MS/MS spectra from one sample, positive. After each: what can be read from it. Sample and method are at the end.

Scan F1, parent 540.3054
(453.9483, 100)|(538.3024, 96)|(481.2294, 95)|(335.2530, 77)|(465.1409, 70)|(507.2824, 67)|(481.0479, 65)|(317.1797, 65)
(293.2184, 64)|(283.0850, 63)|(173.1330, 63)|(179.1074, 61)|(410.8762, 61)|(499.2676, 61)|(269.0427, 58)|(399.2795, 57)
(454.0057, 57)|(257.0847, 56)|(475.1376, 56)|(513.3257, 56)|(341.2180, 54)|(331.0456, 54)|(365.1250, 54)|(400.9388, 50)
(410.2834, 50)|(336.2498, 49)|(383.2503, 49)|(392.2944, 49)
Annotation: Ion formula probably C26H48NNaO7P+. A better scan would help confirm this. Eluted at 5.9 min.

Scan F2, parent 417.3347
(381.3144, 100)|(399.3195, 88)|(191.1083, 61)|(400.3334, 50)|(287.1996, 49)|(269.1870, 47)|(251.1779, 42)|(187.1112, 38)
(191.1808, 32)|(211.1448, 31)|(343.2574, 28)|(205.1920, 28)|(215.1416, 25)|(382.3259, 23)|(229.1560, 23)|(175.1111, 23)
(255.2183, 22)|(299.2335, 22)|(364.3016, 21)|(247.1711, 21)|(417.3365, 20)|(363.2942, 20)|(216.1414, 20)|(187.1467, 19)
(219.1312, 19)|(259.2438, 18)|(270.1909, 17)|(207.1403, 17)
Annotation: Ion formula probably C27H45O3+. Eluted at 6.5 min.

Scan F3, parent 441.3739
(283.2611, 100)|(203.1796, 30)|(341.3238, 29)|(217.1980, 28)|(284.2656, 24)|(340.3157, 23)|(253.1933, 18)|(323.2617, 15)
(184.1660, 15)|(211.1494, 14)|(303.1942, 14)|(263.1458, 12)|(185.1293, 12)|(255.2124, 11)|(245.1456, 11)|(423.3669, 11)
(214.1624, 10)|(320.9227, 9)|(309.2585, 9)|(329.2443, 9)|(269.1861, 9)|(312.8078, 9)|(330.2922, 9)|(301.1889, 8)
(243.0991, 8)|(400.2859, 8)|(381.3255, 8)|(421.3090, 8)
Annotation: Ion formula probably C30H49O2+. A better scan would help confirm this. Eluted at 7.4 min.

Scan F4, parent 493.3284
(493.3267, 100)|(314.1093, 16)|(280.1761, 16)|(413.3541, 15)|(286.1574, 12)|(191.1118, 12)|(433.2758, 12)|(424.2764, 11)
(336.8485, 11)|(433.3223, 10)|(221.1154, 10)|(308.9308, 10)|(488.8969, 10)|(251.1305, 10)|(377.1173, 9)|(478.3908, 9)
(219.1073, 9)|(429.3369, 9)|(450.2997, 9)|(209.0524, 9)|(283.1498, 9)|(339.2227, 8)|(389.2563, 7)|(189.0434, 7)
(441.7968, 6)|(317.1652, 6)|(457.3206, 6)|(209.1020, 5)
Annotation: Ion formula probably C30H46NaO4+. A better scan would help confirm this. Eluted at 7.4 min.

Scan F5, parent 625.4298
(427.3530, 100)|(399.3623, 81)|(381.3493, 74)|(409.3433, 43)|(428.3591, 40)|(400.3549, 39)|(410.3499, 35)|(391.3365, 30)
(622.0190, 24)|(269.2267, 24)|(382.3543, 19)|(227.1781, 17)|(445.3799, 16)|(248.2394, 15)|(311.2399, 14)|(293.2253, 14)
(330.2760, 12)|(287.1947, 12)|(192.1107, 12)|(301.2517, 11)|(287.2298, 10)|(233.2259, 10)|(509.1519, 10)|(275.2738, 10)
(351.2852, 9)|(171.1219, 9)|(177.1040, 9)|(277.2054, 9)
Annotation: The ion is C35H61O9+. A better scan would help confirm this. Eluted at 7.7 min.

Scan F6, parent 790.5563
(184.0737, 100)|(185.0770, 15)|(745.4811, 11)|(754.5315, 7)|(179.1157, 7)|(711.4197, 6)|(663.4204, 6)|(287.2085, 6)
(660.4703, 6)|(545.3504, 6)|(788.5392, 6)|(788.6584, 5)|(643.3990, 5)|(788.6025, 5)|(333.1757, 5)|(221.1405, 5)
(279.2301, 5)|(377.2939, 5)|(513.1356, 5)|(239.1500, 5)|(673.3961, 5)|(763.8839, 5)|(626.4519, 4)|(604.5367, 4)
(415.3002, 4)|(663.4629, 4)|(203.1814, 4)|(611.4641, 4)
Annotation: Ion formula probably C42H81NO10P+. Confidence 0.57. Eluted at 8.3 min.
Peak assignments: 184.0737 C5H15NO4P+; 415.3002 C30H39O+; 626.4519 C35H65NO6P+; 663.4204 C34H64O10P+

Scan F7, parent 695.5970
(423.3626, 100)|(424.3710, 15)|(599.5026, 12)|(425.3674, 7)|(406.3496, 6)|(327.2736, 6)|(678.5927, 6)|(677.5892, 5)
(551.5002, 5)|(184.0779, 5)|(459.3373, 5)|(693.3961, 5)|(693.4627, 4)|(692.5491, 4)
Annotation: Ion formula probably C46H79O4+. Confidence 0.77. Eluted at 8.5 min.
Peak assignments: 423.3626 C30H47O+; 424.3710 C30H48O+•; 551.5002 C35H67O4+; 599.5026 C39H67O4+ (loss of C7H12); 677.5892 C46H77O3+ (loss of H2O)

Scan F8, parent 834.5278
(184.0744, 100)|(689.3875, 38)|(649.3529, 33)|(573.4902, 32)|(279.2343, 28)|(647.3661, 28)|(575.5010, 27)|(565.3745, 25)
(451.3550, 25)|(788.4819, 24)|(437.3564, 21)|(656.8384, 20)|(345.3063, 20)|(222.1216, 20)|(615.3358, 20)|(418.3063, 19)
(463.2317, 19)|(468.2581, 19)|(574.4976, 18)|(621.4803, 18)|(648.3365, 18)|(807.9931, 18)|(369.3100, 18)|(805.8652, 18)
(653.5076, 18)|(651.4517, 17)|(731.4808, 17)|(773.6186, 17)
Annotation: Ion formula probably C44H78NNaO10P+. A better scan would help confirm this. Eluted at 8.5 min.

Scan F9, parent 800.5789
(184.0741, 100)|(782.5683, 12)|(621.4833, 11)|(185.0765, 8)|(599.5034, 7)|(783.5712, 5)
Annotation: A weak lead: PC 36:3;O, C44H82NO9P, [M+H]+. A better scan would help confirm this. Confidence 0.69. Eluted at 9.1 min.
Peak assignments: 184.0741 C5H15NO4P+; 599.5034 C39H67O4+; 621.4833 C34H70O7P+; 782.5683 C44H81NO8P+ (loss of H2O)

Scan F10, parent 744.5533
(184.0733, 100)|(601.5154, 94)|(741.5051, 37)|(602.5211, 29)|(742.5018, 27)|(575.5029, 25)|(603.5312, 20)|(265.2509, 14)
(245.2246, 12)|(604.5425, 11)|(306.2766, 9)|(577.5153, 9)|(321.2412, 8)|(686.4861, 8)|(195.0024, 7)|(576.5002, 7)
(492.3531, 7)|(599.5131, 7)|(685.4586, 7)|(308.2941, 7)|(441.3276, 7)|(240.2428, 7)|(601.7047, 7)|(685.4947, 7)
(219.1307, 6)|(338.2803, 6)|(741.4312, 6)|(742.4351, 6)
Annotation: Ion formula probably C41H79NO8P+. Eluted at 9.2 min.

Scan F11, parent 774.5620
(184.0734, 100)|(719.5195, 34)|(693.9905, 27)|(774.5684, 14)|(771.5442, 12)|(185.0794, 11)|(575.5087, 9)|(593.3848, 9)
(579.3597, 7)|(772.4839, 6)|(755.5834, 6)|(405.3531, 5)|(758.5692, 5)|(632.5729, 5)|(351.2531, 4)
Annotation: A weak lead: PC 34:2;O, C42H80NO9P, [M+H]+. Confidence 0.70. Eluted at 9.8 min.
Peak assignments: 184.0734 C5H15NO4P+; 351.2531 C21H35O4+; 405.3531 C30H45+; 719.5195 C39H76O9P+ (loss of C3H5N); 774.5684 C42H81NO9P+ precursor

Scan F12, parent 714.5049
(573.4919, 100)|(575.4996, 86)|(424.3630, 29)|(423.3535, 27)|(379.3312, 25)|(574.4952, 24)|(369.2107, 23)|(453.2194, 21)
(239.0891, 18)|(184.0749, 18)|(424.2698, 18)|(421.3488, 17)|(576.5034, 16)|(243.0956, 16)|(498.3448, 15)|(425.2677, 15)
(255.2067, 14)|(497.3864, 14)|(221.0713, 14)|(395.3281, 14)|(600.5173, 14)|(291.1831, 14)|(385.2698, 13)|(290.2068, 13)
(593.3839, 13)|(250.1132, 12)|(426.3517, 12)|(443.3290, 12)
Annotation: Ion formula probably C39H73NO8P+. A better scan would help confirm this. Eluted at 10.2 min.

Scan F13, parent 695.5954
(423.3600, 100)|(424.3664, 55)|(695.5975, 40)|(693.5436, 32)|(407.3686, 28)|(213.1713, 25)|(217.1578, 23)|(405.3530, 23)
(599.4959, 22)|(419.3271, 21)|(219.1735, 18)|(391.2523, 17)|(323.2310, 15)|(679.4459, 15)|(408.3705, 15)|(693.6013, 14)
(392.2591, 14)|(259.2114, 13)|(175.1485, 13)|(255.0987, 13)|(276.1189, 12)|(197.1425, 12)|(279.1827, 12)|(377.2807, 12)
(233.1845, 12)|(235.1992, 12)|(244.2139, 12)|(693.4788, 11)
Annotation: Ion formula probably C46H79O4+. Some main peaks are unassigned, so the spectrum may be mixed. Eluted at 10.2 min.

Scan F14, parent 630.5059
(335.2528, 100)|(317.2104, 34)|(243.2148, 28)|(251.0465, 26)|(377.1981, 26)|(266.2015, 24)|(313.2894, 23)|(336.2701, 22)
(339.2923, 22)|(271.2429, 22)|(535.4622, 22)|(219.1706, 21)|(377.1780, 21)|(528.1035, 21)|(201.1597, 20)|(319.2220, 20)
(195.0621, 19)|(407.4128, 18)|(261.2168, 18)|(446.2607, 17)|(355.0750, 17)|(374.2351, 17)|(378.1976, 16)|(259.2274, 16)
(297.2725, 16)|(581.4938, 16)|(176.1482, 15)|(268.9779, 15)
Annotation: Ion formula probably C39H68NO5+. A better scan would help confirm this. Eluted at 10.4 min.

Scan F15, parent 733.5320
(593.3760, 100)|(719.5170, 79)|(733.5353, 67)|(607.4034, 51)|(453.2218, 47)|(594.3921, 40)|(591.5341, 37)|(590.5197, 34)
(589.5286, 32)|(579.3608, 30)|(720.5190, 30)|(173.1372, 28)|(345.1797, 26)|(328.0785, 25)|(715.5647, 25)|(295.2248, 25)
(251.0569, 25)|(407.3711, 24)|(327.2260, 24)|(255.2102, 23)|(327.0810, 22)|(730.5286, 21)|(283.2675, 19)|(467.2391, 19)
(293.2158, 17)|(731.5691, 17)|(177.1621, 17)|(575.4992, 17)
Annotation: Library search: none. Tentative formulas, best first: C40H74N2NaO8+ (81% of fragment height). Eluted at 10.4 min.

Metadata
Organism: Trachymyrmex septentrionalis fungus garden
Instrument: maXis
Study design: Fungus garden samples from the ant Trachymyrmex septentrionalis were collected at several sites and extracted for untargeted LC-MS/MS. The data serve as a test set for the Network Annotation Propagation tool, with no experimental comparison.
Method: C18 reversed phase, ESI, maXis Q-TOF
Material: fungus garden
Extract: dichloromethane/methanol
Study: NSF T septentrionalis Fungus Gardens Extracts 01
